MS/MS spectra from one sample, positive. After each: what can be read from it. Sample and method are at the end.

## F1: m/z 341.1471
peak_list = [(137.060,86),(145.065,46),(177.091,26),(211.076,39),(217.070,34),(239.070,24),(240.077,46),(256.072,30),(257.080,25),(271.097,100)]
Ion C17H22N2NaO4+, likely [M+Na]+ of C17H22N2O4; structure open. Another ion of the same compound would help confirm this. (p = 0.80). tR 170 s.
Annotated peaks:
  m/z 137.060 C8H9O2+
  m/z 145.065 C10H9O+
  m/z 177.091 C11H13O2+
  m/z 211.076 C14H11O2+
  m/z 239.070 C15H11O3+
  m/z 256.072 C13H13NaO4+•
  m/z 271.097 C16H15O4+ (loss of CH7N2Na)

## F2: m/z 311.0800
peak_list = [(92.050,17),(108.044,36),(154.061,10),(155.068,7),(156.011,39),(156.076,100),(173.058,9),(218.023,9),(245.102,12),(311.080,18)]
[M+H]+ of C12H14N4O4S, probably Sulfadimethoxine, COc1cc(NS(=O)(=O)c2ccc(N)cc2)nc(OC)n1. (p = 0.79). tR 174 s.
Annotated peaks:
  m/z 92.050 C6H6N+ (piece *c1ccc(N)cc1)
  m/z 108.044 C6H6NO+
  m/z 154.061 C6H8N3O2+ (piece *Nc1cc(OC)nc(OC)n1)
  m/z 156.011 C6H6NO2S+ (piece *S(=O)(=O)c1ccc(N)cc1)
  m/z 156.076 C6H10N3O2+ (piece *Nc1cc(OC)nc(OC)n1)
  m/z 218.023 C6H8N3O4S+ (piece *S(=O)(=O)Nc1cc(OC)nc(OC)n1)
  m/z 311.080 C12H15N4O4S+ precursor
Chance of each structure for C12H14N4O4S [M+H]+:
  79% Sulfadimethoxine, COc1cc(NS(=O)(=O)c2ccc(N)cc2)nc(OC)n1
  9% sulphamoprine, COc1cc(OC)nc(NS(=O)(=O)c2ccc(N)cc2)n1
  5% Sulfadoxine, COc1ncnc(NS(=O)(=O)c2ccc(N)cc2)c1OC
  7% not listed

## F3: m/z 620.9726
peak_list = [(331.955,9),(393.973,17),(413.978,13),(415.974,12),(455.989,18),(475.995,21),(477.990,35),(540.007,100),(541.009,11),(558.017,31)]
Reads as inorganic or metal-containing ion. (p = 0.80). tR 193 s.

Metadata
Run details: blank injection
